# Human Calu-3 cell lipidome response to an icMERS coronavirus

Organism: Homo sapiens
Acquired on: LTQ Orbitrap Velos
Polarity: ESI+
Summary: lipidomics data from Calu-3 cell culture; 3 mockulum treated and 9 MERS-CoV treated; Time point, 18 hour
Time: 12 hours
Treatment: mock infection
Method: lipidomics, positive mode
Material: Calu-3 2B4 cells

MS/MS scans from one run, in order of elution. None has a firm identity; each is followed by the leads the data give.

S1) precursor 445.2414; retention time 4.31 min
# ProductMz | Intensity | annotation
123.0415 | 20 | C5H8NaO2+
128.9536 | 6 | 
137.0574 | 16 | C6H10NaO2+
139.0733 | 19 | C6H12NaO2+
181.0837 | 83 | C8H14NaO3+
183.0630 | 36 | C7H12NaO4+
195.0994 | 100 | C9H16NaO3+
197.0790 | 7 | C8H14NaO4+
197.1155 | 13 | C9H18NaO3+
237.1467 | 21 | C12H22NaO3+
239.1257 | 37 | C11H20NaO4+
253.1412 | 72 | C12H22NaO4+
255.1207 | 10 | C11H20NaO5+
255.1570 | 14 | C12H24NaO4+
297.1667 | 9 | C14H26NaO5+
311.1817 | 11 | 
313.1624 | 50 | C14H26NaO6+
313.1983 | 22 | C15H30NaO5+
359.0272 | 7 | 
371.2058 | 43 | 
385.2561 | 16 | 
445.2408 | 42 | C20H38NaO9+ (precursor)
What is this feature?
Tentative composition C20H38NaO9+. Confidence 0.69.

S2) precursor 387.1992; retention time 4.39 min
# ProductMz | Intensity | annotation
123.0418 | 11 | C5H8NaO2+
137.0575 | 10 | C6H10NaO2+
138.0658 | 3 | 
139.0732 | 6 | C6H12NaO2+
165.0532 | 2 | 
181.0839 | 31 | C8H14NaO3+
183.0631 | 27 | C7H12NaO4+
195.0995 | 44 | C9H16NaO3+
197.0785 | 4 | C8H14NaO4+
197.1151 | 9 | C9H18NaO3+
237.1465 | 2 | C12H22NaO3+
239.1259 | 9 | C11H20NaO4+
253.1415 | 12 | C12H22NaO4+
255.1207 | 31 | C11H20NaO5+
255.1570 | 18 | C12H24NaO4+
269.1725 | 2 | C13H26NaO4+
295.1513 | 2 | 
297.1314 | 1 | 
313.1627 | 38 | C14H26NaO6+
313.1985 | 10 | C15H30NaO5+
327.2147 | 13 | 
387.2009 | 100 | C17H32NaO8+ (precursor)
Identity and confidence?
C17H32NaO8+; most likely C17H32O8 as [M+Na]+. No structure assigned. Confidence 0.85.

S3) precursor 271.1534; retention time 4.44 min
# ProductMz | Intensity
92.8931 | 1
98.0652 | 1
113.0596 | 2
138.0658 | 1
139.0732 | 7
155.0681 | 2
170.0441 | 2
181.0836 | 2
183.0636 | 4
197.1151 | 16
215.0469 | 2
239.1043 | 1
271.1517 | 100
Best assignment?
Small ions: 138.0658 C6H8N3O+, 113.0596 C6H9O2+.

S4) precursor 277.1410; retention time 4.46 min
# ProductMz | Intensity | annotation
121.1009 | 4 | C9H13+
123.0805 | 5 | C8H11O+
129.8480 | 3 | 
135.0803 | 3 | C9H11O+
135.1170 | 4 | C10H15+
137.0961 | 5 | C9H13O+
161.0975 | 4 | 
217.1227 | 5 | C14H17O2+
219.1396 | 4 | 
235.1693 | 6 | 
259.1348 | 4 | 
260.1635 | 5 | 
277.1413 | 100 | C14H22NaO4+ (precursor)
Annotation?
C14H22NaO4+; most likely C14H22O4 as [M+Na]+. No structure assigned. Another ion of the same compound would help confirm this. Confidence 0.85.

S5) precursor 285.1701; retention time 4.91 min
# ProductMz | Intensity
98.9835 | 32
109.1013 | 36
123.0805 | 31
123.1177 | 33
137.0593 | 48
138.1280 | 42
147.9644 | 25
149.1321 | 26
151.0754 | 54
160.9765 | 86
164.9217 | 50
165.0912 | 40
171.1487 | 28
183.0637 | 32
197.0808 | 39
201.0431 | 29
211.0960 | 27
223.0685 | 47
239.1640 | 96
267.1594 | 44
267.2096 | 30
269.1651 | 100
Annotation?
Tentative composition C15H25O5+.

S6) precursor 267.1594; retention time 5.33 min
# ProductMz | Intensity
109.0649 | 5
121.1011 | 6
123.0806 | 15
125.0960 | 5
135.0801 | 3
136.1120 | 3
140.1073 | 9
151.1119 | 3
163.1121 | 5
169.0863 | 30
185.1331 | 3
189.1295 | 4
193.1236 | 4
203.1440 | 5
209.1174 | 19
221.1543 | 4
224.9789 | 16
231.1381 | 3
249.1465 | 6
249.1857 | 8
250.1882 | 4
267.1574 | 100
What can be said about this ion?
Precursor loses 2 H2O to 231.1381, CH2O2 to 221.1543, CH2O2 + H2O to 203.1440, C6H10O4 to 121.1011. Small ions: 163.1121 C11H15O+, 151.1119 C10H15O+, 136.1120 C9H14N+, 125.0960 C8H13O+, 123.0806 C8H11O+, 121.1011 C9H13+, 109.0649 C7H9O+.

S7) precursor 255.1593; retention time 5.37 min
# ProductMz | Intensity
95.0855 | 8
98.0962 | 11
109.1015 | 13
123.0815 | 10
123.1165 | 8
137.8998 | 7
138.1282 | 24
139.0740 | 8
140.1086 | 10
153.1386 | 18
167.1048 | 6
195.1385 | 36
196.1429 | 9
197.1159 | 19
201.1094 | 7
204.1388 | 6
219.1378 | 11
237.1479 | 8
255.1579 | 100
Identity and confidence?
Tentative composition C14H23O4+. A better scan would help confirm this.

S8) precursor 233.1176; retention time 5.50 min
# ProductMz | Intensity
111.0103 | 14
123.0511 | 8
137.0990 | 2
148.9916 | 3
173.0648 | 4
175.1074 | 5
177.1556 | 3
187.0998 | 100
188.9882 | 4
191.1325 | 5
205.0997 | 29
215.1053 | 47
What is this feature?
The ion is C14H17O3+. A better scan would help confirm this. Much of the strong signal is not assigned to this ion.

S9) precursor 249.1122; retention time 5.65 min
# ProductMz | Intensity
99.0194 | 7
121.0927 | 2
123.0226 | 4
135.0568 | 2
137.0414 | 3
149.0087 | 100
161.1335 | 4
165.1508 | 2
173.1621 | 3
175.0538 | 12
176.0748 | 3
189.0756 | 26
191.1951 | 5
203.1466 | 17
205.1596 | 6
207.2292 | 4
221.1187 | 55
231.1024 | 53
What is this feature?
Tentative composition C14H17O4+. Much of the strong signal is not assigned to this ion.

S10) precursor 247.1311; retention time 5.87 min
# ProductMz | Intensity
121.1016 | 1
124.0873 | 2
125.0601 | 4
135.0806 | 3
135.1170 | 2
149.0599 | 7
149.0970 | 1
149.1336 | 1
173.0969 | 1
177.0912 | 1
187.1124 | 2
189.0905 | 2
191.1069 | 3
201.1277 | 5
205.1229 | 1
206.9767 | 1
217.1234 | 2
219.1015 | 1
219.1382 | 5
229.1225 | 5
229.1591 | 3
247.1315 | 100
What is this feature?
Small ions: 135.1170 C10H15+, 135.0806 C9H11O+, 125.0601 C7H9O2+, 124.0873 C6H10N3+, 121.1016 C9H13+.

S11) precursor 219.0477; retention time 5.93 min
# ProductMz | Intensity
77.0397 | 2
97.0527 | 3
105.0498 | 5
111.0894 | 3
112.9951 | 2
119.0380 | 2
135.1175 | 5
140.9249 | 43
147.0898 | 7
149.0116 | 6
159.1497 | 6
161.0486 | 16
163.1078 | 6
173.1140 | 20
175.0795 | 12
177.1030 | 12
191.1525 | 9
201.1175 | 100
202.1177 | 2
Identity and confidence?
The ion is C12H11O2S+. A better scan would help confirm this. Much of the strong signal is not assigned to this ion.

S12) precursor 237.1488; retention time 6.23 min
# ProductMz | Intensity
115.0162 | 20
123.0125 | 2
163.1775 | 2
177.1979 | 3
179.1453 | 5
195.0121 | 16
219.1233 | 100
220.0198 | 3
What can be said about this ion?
The ion is C14H21O3+. A better scan would help confirm this. Much of the strong signal is not assigned to this ion.

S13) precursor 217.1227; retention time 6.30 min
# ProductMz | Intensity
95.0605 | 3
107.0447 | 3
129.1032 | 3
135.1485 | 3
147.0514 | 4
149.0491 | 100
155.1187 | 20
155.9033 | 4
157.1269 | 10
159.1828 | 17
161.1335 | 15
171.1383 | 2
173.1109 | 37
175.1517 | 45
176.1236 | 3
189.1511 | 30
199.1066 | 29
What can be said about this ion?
The ion is C14H17O2+. A better scan would help confirm this. Much of the strong signal is not assigned to this ion.

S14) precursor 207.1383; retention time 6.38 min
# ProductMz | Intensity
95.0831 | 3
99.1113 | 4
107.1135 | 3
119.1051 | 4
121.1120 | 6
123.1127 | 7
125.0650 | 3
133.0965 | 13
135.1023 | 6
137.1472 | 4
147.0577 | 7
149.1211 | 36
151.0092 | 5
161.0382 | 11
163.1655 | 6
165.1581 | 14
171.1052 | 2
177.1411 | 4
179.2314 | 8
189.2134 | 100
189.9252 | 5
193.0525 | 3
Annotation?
The ion is C13H19O2+. A better scan would help confirm this. Much of the strong signal is not assigned to this ion.

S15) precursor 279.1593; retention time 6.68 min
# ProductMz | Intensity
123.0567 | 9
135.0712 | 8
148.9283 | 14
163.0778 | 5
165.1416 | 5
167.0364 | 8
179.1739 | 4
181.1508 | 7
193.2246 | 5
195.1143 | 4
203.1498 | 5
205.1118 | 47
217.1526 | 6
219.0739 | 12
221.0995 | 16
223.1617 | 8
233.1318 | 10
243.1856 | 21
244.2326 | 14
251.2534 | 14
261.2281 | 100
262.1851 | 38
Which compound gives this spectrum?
The ion is C16H23O4+. A better scan would help confirm this. Much of the strong signal is not assigned to this ion.

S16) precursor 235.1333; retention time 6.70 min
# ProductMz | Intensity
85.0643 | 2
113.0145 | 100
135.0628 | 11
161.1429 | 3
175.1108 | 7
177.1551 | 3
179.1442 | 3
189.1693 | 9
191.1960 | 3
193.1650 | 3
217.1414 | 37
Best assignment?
The ion is C14H19O3+. A better scan would help confirm this. Much of the strong signal is not assigned to this ion.

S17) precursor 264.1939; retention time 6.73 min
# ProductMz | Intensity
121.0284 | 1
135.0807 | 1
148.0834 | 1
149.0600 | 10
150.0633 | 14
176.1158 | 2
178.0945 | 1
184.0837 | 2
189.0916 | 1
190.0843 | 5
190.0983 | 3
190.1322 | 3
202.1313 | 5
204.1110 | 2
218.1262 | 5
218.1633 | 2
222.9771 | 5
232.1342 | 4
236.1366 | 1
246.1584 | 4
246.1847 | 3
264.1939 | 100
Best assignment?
Precursor loses H2O to 246.1847.

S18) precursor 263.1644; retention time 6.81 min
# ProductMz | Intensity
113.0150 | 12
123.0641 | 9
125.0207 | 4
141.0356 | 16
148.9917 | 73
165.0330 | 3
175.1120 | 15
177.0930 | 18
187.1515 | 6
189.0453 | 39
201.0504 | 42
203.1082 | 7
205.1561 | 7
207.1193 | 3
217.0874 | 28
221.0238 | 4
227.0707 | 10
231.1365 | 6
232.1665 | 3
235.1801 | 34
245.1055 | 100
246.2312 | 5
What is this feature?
The ion is C16H23O3+. A better scan would help confirm this. Much of the strong signal is not assigned to this ion.

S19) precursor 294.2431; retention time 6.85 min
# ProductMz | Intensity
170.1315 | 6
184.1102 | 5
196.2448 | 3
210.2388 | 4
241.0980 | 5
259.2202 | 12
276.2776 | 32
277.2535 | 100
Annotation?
The ion is C18H32NO2+. A better scan would help confirm this. Much of the strong signal is not assigned to this ion.

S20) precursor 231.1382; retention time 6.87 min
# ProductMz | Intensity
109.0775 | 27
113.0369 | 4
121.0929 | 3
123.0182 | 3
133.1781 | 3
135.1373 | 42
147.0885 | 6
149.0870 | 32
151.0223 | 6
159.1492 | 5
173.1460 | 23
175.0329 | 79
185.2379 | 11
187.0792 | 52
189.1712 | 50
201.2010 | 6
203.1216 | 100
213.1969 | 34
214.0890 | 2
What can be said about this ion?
The ion is C15H19O2+. A better scan would help confirm this. Much of the strong signal is not assigned to this ion.

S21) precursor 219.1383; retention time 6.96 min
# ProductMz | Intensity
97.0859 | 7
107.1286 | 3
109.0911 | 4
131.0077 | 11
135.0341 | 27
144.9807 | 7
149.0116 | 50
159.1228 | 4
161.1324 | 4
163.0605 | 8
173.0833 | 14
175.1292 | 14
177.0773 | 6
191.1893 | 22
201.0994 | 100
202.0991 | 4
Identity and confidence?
The ion is C14H19O2+. A better scan would help confirm this. Much of the strong signal is not assigned to this ion.

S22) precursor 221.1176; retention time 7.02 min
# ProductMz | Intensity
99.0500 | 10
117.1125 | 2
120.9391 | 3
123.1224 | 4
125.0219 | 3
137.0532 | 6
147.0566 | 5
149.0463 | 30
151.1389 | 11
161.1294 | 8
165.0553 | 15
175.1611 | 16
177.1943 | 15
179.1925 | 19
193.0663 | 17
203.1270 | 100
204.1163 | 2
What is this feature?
The ion is C13H17O3+. A better scan would help confirm this. Much of the strong signal is not assigned to this ion.
